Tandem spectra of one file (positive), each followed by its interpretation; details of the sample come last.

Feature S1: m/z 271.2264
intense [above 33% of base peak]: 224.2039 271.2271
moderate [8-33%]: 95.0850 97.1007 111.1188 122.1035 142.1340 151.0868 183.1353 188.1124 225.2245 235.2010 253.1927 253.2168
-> Ion formula probably C16H31O3+. Some main peaks are unassigned, so the spectrum may be mixed. It comes off at 356 s.

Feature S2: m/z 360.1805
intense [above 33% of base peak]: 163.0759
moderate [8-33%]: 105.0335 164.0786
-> Tentatively Di(propylene glycol) dibenzoate, CC(COCC(C)OC(=O)c1ccccc1)OC(=O)c1ccccc1 (C20H22O5, [M+NH4]+). Class: Benzene and substituted derivatives. Confidence 0.63. It comes off at 358 s.
Peaks:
  m/z 105.0335 C7H5O+
  m/z 163.0759 C10H11O2+
Candidates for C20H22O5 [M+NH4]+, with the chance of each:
  Di(propylene glycol) dibenzoate, CC(COCC(C)OC(=O)c1ccccc1)OC(=O)c1ccccc1: 0.63
  2-(2-benzoyloxypropoxy)propyl benzoate, CC(COC(=O)c1ccccc1)OCC(C)OC(=O)c1ccccc1: 0.14
  2-(1-benzoyloxypropan-2-yloxy)propyl benzoate, CC(COC(=O)c1ccccc1)OC(C)COC(=O)c1ccccc1: 0.06
  3-(3-benzoyloxypropoxy)propyl benzoate, O=C(OCCCOCCCOC(=O)c1ccccc1)c1ccccc1: 0.04
  not listed: 0.13

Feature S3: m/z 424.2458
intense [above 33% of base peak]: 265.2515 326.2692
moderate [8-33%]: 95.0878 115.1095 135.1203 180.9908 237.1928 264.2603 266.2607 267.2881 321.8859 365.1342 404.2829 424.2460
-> Ion C19H39NO7P+, likely [M+H]+ of C19H38NO7P; structure open. It comes off at 358 s.

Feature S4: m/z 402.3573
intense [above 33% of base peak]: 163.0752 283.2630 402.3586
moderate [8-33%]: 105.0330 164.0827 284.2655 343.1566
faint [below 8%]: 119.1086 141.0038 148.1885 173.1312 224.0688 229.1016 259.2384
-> Ranked ion formulas (unconfirmed): C23H48NO4+, score 0.53. Assuming C23H48NO4+: peaks explained: 283.2630 C18H35O2+, 105.0330 C7H5O+. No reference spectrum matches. It comes off at 373 s.

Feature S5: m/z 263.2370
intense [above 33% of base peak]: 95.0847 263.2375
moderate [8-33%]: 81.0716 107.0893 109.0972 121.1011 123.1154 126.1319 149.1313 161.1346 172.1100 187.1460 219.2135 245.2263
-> Composition C18H31O+; not identified further. It comes off at 373 s.

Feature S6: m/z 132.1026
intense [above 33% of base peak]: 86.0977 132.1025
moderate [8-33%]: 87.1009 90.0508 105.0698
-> Composition C6H14NO2+; not identified further. A better scan would help confirm this. It comes off at 375 s.

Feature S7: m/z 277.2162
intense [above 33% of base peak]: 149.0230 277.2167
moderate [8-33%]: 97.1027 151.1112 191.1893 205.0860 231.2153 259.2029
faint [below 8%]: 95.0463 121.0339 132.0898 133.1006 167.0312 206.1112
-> Ion formula probably C18H29O2+. Some main peaks are unassigned, so the spectrum may be mixed. It comes off at 378 s.

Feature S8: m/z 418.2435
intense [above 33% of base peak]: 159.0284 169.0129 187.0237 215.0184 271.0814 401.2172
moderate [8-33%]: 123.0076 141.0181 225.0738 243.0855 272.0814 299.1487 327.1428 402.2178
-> Ion C20H36NO8+, likely [M+NH4]+ of C20H32O8; structure open. Class: Carboxylic acids and derivatives. Confidence 0.94. It comes off at 381 s.
Peaks:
  m/z 141.0181 C6H5O4+
  m/z 159.0284 C6H7O5+
  m/z 169.0129 C7H5O5+
  m/z 187.0237 C7H7O6+
  m/z 215.0184 C8H7O7+
  m/z 243.0855 C11H15O6+
  m/z 299.1487 C15H23O6+
  m/z 401.2172 C20H33O8+

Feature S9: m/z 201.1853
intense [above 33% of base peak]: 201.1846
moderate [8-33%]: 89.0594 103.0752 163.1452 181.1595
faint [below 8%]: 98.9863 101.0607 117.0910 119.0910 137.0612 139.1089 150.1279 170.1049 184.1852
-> Ion C12H25O2+, likely [M+H]+ of C12H24O2; structure open. It comes off at 381 s.

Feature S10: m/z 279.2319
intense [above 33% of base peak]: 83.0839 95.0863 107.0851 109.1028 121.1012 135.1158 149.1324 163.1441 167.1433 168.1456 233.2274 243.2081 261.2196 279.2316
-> Composition C18H31O2+; not identified further. It comes off at 394 s.

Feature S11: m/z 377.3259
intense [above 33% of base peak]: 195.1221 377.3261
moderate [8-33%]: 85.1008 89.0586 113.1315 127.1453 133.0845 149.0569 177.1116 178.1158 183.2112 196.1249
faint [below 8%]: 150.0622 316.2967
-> Ion C21H45O5+, likely [M+H]+ of C21H44O5; structure open. A better scan would help confirm this. Confidence 0.88. It comes off at 403 s.
Peaks:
  m/z 85.1008 C6H13+
  m/z 113.1315 C8H17+
  m/z 183.2112 C13H27+
  m/z 195.1221 C8H19O5+
  m/z 377.3261 C21H45O5+ (precursor)
Candidates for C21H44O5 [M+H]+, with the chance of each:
  2-[2-[2-(2-tridecoxyethoxy)ethoxy]ethoxy]ethanol, CCCCCCCCCCCCCOCCOCCOCCOCCO: 0.30
  2-[2-[2-(2-tridecan-7-yloxyethoxy)ethoxy]ethoxy]ethanol, CCCCCCC(CCCCCC)OCCOCCOCCOCCO: 0.05
  2-[2-[2-(2-tridecan-6-yloxyethoxy)ethoxy]ethoxy]ethanol, CCCCCCCC(CCCCC)OCCOCCOCCOCCO: 0.05
  2-[2-[2-(2-tridecan-5-yloxyethoxy)ethoxy]ethoxy]ethanol, CCCCCCCCC(CCCC)OCCOCCOCCOCCO: 0.04
  1-[2-[2-[2-(2-hexoxyethoxy)ethoxy]ethoxy]ethoxy]heptane, CCCCCCCOCCOCCOCCOCCOCCCCCC: 0.04
  not listed: 0.52

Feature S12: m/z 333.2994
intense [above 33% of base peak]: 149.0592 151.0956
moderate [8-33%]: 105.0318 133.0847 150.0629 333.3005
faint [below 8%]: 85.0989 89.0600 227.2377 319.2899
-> Composition C19H41O4+; not identified further. A better scan would help confirm this. It comes off at 408 s.

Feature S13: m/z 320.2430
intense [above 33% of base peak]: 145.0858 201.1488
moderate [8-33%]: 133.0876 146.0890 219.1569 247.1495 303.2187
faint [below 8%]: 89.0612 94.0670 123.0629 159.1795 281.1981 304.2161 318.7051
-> Ion formula probably C16H34NO5+. This ion alone may not settle the call. Confidence 0.62. It comes off at 408 s.
Peaks:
  m/z 145.0858 C7H13O3+
  m/z 201.1488 C11H21O3+

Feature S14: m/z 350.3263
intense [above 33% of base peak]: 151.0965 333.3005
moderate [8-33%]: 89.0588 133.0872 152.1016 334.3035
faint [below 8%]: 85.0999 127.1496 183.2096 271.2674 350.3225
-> [M+NH4]+ of C19H40O4; a weak lead is 2-[2-(2-tridecoxyethoxy)ethoxy]ethanol, CCCCCCCCCCCCCOCCOCCOCCO or something close to it. A better scan would help confirm this. Confidence 0.66. It comes off at 412 s.
Peaks:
  m/z 151.0965 C6H15O4+
  m/z 183.2096 C13H27+
  m/z 333.3005 C19H41O4+
  m/z 350.3225 C19H44NO4+ (precursor)
Candidates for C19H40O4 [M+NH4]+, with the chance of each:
  2-[2-(2-tridecoxyethoxy)ethoxy]ethanol, CCCCCCCCCCCCCOCCOCCOCCO: 0.66
  not listed: 0.34

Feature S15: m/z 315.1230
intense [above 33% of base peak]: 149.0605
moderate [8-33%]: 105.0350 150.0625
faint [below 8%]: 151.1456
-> Ion C18H19O5+, likely [M+H]+ of C18H18O5; structure open. A better scan would help confirm this. Confidence 0.82. It comes off at 417 s.
Peaks:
  m/z 149.0605 C9H9O2+
Candidates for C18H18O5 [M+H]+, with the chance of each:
  Diethylene glycol dibenzoate, O=C(OCCOCCOC(=O)c1ccccc1)c1ccccc1: 0.28
  not listed: 0.72

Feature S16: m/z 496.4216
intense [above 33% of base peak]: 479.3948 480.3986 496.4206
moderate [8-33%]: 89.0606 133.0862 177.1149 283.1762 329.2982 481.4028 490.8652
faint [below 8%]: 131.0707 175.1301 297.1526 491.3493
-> Ion formula probably C26H58NO7+. A better scan would help confirm this. Confidence 0.72. It comes off at 422 s.
Peaks:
  m/z 131.0707 C6H11O3+
  m/z 283.1762 C12H27O7+
  m/z 479.3948 C26H55O7+
  m/z 496.4206 C26H58NO7+ (precursor)
Candidates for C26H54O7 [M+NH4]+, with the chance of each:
  3,6,9,12,15,18-Hexaoxadotriacontan-1-ol, CCCCCCCCCCCCCCOCCOCCOCCOCCOCCOCCO: 0.24
  not listed: 0.76

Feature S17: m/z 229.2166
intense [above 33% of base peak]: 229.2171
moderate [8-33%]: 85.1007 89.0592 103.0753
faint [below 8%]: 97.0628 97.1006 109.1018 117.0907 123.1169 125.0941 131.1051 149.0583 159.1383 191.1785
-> Probably FA 14:0, C14H28O2, as [M+H]+. Confidence 0.74. It comes off at 423 s.
Peaks:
  m/z 85.1007 C6H13+
  m/z 97.1006 C7H13+
  m/z 103.0753 C5H11O2+
  m/z 109.1018 C8H13+
  m/z 117.0907 C6H13O2+
  m/z 123.1169 C9H15+
  m/z 159.1383 C9H19O2+
  m/z 229.2171 C14H29O2+ (precursor)

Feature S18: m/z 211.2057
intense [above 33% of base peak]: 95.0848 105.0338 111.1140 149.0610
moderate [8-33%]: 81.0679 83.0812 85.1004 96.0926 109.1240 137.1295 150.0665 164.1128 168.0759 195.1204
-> Small ions: 95.0848 C7H11+, 85.1004 C6H13+. No formula scored well. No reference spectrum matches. It comes off at 425 s.

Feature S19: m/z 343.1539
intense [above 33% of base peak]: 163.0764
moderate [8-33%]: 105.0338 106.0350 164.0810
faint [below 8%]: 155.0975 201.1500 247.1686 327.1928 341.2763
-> Tentatively Di(propylene glycol) dibenzoate, CC(COCC(C)OC(=O)c1ccccc1)OC(=O)c1ccccc1 (C20H22O5, [M+H]+). Confidence 0.54. It comes off at 425 s.
Peaks:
  m/z 105.0338 C7H5O+
  m/z 163.0764 C10H11O2+
Candidates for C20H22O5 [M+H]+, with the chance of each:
  Di(propylene glycol) dibenzoate, CC(COCC(C)OC(=O)c1ccccc1)OC(=O)c1ccccc1: 0.54
  2-(2-benzoyloxypropoxy)propyl benzoate, CC(COC(=O)c1ccccc1)OCC(C)OC(=O)c1ccccc1: 0.08
  3-(3-benzoyloxypropoxy)propyl benzoate, O=C(OCCCOCCCOC(=O)c1ccccc1)c1ccccc1: 0.06
  not listed: 0.32

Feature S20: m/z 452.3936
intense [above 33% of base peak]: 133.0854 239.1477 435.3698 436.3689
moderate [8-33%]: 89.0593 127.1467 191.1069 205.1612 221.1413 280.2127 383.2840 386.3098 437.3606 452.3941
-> Ion formula probably C24H54NO6+. A better scan would help confirm this. It comes off at 429 s.

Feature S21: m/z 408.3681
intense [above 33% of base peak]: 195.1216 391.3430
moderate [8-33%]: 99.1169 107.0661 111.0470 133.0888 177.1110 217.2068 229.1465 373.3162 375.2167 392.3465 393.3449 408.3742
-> Ion formula probably C22H50NO5+. It comes off at 429 s.

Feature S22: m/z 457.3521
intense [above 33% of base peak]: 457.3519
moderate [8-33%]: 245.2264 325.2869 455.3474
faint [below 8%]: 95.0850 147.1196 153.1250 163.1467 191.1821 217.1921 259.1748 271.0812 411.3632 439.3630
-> Ion formula probably C24H50NaO6+. This ion alone may not settle the call. It comes off at 433 s.

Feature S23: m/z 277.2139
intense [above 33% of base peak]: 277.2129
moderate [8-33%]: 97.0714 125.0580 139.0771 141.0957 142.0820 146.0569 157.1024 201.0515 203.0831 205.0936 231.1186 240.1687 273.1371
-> Composition C16H30NaO2+; not identified further. This ion alone may not settle the call. Some main peaks are unassigned, so the spectrum may be mixed. It comes off at 433 s.

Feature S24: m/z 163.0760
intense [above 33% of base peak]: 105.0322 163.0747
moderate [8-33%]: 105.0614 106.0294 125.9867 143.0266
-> Composition C10H11O2+; not identified further. A better scan would help confirm this. It comes off at 435 s.

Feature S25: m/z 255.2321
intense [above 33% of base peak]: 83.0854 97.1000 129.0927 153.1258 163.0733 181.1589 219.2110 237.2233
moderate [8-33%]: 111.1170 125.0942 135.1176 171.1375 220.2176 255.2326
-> Composition C16H31O2+; not identified further. Some main peaks are unassigned, so the spectrum may be mixed. It comes off at 436 s.

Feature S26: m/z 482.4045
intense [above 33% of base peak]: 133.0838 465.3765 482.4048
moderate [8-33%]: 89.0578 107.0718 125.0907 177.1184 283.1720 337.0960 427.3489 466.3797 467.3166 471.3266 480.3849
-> Ion formula probably C25H56NO7+. The call may need more than this one scan. It comes off at 438 s.

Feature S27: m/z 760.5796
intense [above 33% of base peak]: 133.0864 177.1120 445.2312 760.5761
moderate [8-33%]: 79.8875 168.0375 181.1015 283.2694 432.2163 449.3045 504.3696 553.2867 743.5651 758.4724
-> Ion formula probably C38H82NO13+. The call may need more than this one scan. It comes off at 441 s.

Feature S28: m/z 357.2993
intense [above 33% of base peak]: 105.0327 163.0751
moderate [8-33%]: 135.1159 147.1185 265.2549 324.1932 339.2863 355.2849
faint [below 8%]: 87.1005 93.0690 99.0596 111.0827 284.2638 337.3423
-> Ion formula probably C21H41O4+. It comes off at 442 s.

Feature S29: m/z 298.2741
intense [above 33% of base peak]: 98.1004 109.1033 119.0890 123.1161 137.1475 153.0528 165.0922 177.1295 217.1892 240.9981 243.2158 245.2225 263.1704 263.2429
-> Ion formula probably C18H36NO2+. Some main peaks are unassigned, so the spectrum may be mixed. It comes off at 444 s.

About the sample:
Sample origin: Homo sapiens
Mass spectrometer: maXis
Preparation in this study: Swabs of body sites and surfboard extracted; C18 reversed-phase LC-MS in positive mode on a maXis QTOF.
Method: C18 reversed phase, positive mode, maXis
Material: skin swab: Foot
Project: Surferbiome Ireland
Accession: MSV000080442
